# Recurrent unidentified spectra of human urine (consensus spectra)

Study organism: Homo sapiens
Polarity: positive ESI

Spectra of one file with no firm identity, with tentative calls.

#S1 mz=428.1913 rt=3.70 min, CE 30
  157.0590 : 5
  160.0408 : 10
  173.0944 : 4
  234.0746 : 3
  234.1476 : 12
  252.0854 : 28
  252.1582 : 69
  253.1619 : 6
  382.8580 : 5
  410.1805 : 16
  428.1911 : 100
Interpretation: Tentative composition C20H30NO9+. This scan alone may not settle the call.

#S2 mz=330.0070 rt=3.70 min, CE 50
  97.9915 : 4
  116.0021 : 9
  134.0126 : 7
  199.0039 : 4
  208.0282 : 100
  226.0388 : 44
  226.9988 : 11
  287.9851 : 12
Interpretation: Reads as inorganic or metal-containing ion. This scan alone may not settle the call. Confidence 0.78.

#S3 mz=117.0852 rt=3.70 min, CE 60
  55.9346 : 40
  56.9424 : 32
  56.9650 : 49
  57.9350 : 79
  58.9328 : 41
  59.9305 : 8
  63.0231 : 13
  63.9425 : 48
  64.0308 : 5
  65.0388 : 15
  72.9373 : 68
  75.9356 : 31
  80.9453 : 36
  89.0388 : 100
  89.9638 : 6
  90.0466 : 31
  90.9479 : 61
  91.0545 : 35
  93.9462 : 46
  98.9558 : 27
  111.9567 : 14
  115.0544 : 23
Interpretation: Formula: undetermined. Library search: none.

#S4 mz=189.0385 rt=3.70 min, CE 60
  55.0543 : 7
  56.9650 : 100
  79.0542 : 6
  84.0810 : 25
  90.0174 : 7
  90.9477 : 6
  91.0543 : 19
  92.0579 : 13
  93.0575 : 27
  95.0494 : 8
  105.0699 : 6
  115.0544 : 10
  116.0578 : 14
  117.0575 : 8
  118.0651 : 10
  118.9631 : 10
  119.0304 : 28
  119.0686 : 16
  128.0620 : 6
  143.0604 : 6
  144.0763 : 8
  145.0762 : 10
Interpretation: By mass alone: 118.0651 C8H8N+, 115.0544 C9H7+, 91.0543 C7H7+, 55.0543 C4H7+. Often a marker: 91.0543 (benzyl or tropylium); isomers are possible. Formula: undetermined. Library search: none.

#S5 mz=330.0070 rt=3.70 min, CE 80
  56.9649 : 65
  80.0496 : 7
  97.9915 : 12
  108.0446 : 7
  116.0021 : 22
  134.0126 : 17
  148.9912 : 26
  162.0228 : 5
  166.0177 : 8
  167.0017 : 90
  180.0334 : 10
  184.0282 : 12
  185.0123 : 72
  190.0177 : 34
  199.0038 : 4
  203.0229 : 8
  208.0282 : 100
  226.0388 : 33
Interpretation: Reads as calcium adduct ion (CaC17H8NO4+). Confidence 0.53.

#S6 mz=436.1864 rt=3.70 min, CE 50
  70.0289 : 16 <C3H4NO+>
  74.0061 : 28 <C2H4NS+>
  86.0966 : 42 <C5H12N+>
  87.0555 : 23 <C3H7N2O+>
  97.0398 : 25 <C4H5N2O+>
  100.0218 : 68 <C4H6NS+>
  111.0555 : 11 <C5H7N2O+>
  120.0115 : 22 <C3H6NO2S+>
  132.1021 : 10 <C6H14NO2+>
  134.0602 : 56 <C8H8NO+>
  138.0915 : 19 <C8H12NO+>
  139.0504 : 34 <C6H7N2O2+>
  141.0660 : 12 <C6H9N2O2+>
  141.1024 : 20 <C7H13N2O+>
  146.0272 : 100 <C5H8NO2S+>
  156.0769 : 19 <C6H10N3O2+>
  166.0864 : 37 <C9H12NO2+>
  174.0221 : 16 <C6H8NO3S+>
  187.1079 : 13 <C8H15N2O3+>
  201.0331 : 12
  212.0919 : 17 <C10H14NO4+>
  224.0006 : 26
Interpretation: C16H30N5O7S+; most likely C16H29N5O7S as [M+H]+. No structure assigned. This scan alone may not settle the call. Confidence 0.93.

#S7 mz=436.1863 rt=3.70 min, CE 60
  69.0701 : 12 <C5H9+>
  70.0289 : 20 <C3H4NO+>
  74.0061 : 42 <C2H4NS+>
  86.0966 : 38 <C5H12N+>
  87.0555 : 26 <C3H7N2O+>
  97.0398 : 32 <C4H5N2O+>
  98.0238 : 8 <C4H4NO2+>
  100.0217 : 100 <C4H6NS+>
  110.0238 : 22 <C5H4NO2+>
  111.0555 : 18 <C5H7N2O+>
  113.1075 : 9 <C6H13N2+>
  120.0115 : 21 <C3H6NO2S+>
  124.0394 : 9 <C6H6NO2+>
  134.0602 : 51 <C8H8NO+>
  138.0915 : 19 <C8H12NO+>
  139.0503 : 27 <C6H7N2O2+>
  141.1024 : 24 <C7H13N2O+>
  146.0272 : 58 <C5H8NO2S+>
  156.0769 : 8 <C6H10N3O2+>
  166.0864 : 25 <C9H12NO2+>
  174.0221 : 8 <C6H8NO3S+>
  224.0006 : 25
Interpretation: C16H30N5O7S+; most likely C16H29N5O7S as [M+H]+. No structure assigned. This scan alone may not settle the call. Confidence 0.93.

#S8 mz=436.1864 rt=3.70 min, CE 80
  55.0180 : 9 <C3H3O+>
  65.0387 : 9 <C5H5+>
  67.0418 : 8
  69.0701 : 11 <C5H9+>
  70.0289 : 17 <C3H4NO+>
  74.0061 : 46 <C2H4NS+>
  86.0966 : 19 <C5H12N+>
  87.0555 : 16 <C3H7N2O+>
  94.0289 : 8 <C5H4NO+>
  97.0398 : 28 <C4H5N2O+>
  98.0238 : 8 <C4H4NO2+>
  100.0217 : 100 <C4H6NS+>
  110.0238 : 26 <C5H4NO2+>
  111.0442 : 9 <C6H7O2+>
  111.0555 : 12 <C5H7N2O+>
  113.1075 : 16 <C6H13N2+>
  120.0115 : 10 <C3H6NO2S+>
  121.0398 : 9 <C6H5N2O+>
  134.0602 : 36 <C8H8NO+>
  141.1024 : 10 <C7H13N2O+>
  146.0272 : 11 <C5H8NO2S+>
  224.0005 : 8
Interpretation: C16H30N5O7S+; most likely C16H29N5O7S as [M+H]+. No structure assigned. This scan alone may not settle the call. Confidence 0.93.

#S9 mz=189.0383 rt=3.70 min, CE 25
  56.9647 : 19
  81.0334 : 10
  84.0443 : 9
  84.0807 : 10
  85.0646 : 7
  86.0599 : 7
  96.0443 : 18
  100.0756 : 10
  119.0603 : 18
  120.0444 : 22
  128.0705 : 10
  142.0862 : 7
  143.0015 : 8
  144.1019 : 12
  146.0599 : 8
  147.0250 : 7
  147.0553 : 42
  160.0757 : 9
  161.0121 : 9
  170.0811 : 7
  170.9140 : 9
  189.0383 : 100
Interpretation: By mass alone: 96.0443 C5H6NO+, 85.0646 C5H9O+, 84.0443 C4H6NO+, 81.0334 C5H5O+. Often a marker: 84.0443 (glutamate or glutamine fragment); isomers are possible. Formula: undetermined. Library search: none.

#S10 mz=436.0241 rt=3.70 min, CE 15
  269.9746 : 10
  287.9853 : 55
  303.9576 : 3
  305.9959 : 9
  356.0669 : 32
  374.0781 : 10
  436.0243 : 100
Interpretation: Mass differences fit SO3 to 356.0669. Formula: undetermined. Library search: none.

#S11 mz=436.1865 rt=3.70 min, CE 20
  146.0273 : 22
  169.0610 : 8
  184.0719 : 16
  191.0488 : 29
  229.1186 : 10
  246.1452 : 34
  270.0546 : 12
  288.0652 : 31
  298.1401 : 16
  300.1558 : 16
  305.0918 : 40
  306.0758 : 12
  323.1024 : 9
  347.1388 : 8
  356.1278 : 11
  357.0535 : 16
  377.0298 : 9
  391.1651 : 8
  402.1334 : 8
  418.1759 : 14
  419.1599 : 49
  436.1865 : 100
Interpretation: Mass differences fit NH3 to 419.1599, H2O to 418.1759, CH3NO to 391.1651. Tentative formulas, best first: C16H30N5O7S+ (84% of fragment height). Under C16H30N5O7S+: main product ions: 419.1599 C16H27N4O7S+, 418.1759 C16H28N5O6S+, 391.1651 C15H27N4O6S+, 356.1278 C15H22N3O5S+, 347.1388 C13H23N4O5S+, 323.1024 C10H19N4O6S+, 306.0758 C10H16N3O6S+, 305.0918 C10H17N4O5S+, 300.1558 C13H22N3O5+, 298.1401 C13H20N3O5+, 288.0652 C10H14N3O5S+, 246.1452 C10H20N3O4+, 229.1186 C10H17N2O4+, 184.0719 C7H10N3O3+, 169.0610 C7H9N2O3+, 146.0273 C5H8NO2S+. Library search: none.

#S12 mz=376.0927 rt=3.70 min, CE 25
  244.0502 : 100 <C7H10N5O3S+>
  376.0925 : 16 <precursor>
Interpretation: C12H18N5O7S+; most likely C12H17N5O7S as [M+H]+. No structure assigned. This scan alone may not settle the call. Confidence 0.72.
Candidates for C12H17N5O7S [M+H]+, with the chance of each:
- O=S(=O)(O)CCNc1ncnc2c1ncn2C1OC(CO)C(O)C1O: 28%
- CNc1nc(S(=O)(=O)OC)nc2c1ncn2C1OC(CO)C(O)C1O: 4%
- something else: 68%

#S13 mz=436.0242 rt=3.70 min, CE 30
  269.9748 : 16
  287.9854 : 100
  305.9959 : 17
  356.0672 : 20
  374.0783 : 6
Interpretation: Mass differences fit SO3 to 356.0672. Formula: undetermined. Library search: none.

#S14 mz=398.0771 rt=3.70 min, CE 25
  134.0603 : 9 <C8H8NO+>
  152.0709 : 4 <C8H10NO2+>
  167.0566 : 100 <C6H7N4O2+>
  224.1481 : 5
  266.0322 : 10
Interpretation: C14H16N5O7S+; most likely C14H15N5O7S as [M+H]+. No structure assigned. Confidence 0.76.

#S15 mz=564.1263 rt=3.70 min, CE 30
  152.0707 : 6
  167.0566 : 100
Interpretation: Reads as siloxane background ion. Confidence 0.95.

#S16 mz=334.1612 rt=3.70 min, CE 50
  74.0238 : 13 <C2H4NO2+>
  85.0286 : 16 <C4H5O2+>
  86.0966 : 100 <C5H12N+>
  112.0217 : 4
  134.0602 : 5 <C8H8NO+>
  155.1180 : 5 <C8H15N2O+>
  158.0271 : 10
  265.0046 : 8
Interpretation: C13H24N3O7+; most likely C13H23N3O7 as [M+H]+. No structure assigned. This scan alone may not settle the call. Confidence 0.93.

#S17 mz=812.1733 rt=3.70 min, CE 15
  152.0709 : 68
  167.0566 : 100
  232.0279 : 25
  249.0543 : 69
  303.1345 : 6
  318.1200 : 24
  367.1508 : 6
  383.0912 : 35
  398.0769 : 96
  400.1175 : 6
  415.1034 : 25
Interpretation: Reads as siloxane background ion. Confidence 0.95.

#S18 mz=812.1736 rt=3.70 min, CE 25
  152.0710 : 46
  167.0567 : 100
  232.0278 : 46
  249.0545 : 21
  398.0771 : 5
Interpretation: Reads as siloxane background ion. Confidence 0.95.

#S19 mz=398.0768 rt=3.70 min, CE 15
  167.0565 : 100 <C6H7N4O2+>
  266.0321 : 6
Interpretation: C14H16N5O7S+; most likely C14H15N5O7S as [M+H]+. No structure assigned. Confidence 0.76.

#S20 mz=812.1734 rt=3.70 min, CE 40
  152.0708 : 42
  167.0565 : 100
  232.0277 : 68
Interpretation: Reads as siloxane background ion. Confidence 0.95.

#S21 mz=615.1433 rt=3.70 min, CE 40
  107.0494 : 7 <C7H7O+>
  160.0430 : 35 <C6H10NO2S+>
  183.0590 : 9 <C8H11N2OS+>
  189.0695 : 100
  191.0818 : 11
  229.0645 : 8
  235.0717 : 4
  243.1131 : 4
  277.1009 : 12
  295.1115 : 6
  305.0958 : 9
  323.1065 : 40
  349.0856 : 4
Interpretation: Tentative composition C27H28ClN6O7S+. Confidence 0.56.

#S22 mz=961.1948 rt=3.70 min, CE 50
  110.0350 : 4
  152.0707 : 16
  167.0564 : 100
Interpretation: Reads as siloxane background ion. Confidence 0.95.
